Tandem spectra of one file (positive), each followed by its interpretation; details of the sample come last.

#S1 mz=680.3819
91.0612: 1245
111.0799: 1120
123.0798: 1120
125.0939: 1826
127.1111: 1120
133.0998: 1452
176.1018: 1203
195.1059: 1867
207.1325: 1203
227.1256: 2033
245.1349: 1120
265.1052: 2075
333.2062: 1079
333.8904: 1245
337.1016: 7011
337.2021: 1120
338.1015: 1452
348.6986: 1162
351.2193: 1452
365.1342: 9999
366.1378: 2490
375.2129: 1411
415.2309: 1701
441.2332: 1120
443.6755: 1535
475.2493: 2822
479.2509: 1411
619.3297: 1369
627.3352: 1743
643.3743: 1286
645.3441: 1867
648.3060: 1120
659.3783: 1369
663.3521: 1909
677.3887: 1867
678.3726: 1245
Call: Best ion formula, uncertain: C32H58NO14+. Another ion of the same compound would help confirm this. Retention 286 s.
Peaks: m/z 111.0799 C7H11O+; m/z 123.0798 C8H11O+; m/z 125.0939 C8H13O+; m/z 127.1111 C8H15O+; m/z 133.0998 C10H13+; m/z 227.1256 C12H19O4+; m/z 245.1349 C12H21O5+; m/z 265.1052 C14H17O5+; m/z 333.2062 C20H29O4+; m/z 338.1015 C19H16NO5+; m/z 415.2309 C21H35O8+; m/z 475.2493 C23H39O10+; m/z 479.2509 C22H39O11+; m/z 619.3297 C30H51O13+ (loss of C2H7NO); m/z 627.3352 C32H51O12+ (loss of 2 H2O + NH3); m/z 645.3441 C32H53O13+ (loss of H2O + NH3); m/z 663.3521 C32H55O14+ (loss of NH3)

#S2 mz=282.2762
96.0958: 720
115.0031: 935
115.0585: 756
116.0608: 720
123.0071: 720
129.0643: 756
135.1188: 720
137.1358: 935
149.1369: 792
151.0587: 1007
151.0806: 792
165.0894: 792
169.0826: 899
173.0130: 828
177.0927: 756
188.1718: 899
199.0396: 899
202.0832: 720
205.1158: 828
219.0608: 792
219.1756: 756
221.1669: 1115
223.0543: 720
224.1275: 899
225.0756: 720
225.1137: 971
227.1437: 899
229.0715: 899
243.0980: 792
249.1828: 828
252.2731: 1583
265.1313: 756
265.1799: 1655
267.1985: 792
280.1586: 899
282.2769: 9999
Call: Best ion formula, uncertain: C18H36NO+. This scan alone may not settle the call. Retention 319 s.

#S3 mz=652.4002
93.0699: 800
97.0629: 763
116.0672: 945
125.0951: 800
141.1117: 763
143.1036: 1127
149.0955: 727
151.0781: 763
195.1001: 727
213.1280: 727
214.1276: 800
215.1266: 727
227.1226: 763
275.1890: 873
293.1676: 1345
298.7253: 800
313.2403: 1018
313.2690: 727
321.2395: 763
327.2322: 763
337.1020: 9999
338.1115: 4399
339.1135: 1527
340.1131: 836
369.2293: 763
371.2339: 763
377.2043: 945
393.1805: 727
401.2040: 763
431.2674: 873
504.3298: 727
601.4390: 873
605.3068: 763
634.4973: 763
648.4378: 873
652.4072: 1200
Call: The ion is C35H58NO10+. This scan alone may not settle the call. Retention 481 s.

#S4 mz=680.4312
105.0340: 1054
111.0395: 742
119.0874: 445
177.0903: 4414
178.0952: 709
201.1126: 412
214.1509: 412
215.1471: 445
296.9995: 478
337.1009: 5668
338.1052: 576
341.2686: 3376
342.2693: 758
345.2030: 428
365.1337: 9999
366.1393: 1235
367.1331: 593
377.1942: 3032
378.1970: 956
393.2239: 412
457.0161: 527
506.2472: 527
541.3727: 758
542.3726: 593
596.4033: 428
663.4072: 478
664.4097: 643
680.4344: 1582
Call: C37H62NO10+; most likely C37H58O10 as [M+NH4]+. No structure assigned. Retention 502 s.
Peaks: m/z 105.0340 C7H5O+; m/z 177.0903 C11H13O2+; m/z 201.1126 C10H17O4+; m/z 341.2686 C20H37O4+; m/z 345.2030 C21H29O4+; m/z 377.1942 C21H29O6+; m/z 393.2239 C22H33O6+; m/z 541.3727 C30H53O8+; m/z 663.4072 C37H59O10+ (loss of NH3); m/z 664.4097 C36H58NO10+ (loss of CH4); m/z 680.4344 precursor

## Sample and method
Sample origin: Homo sapiens
Mass spectrometer: maXis
Study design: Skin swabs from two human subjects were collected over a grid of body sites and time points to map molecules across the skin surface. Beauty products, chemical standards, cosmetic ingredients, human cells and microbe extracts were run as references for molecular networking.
Material: skin swab
Data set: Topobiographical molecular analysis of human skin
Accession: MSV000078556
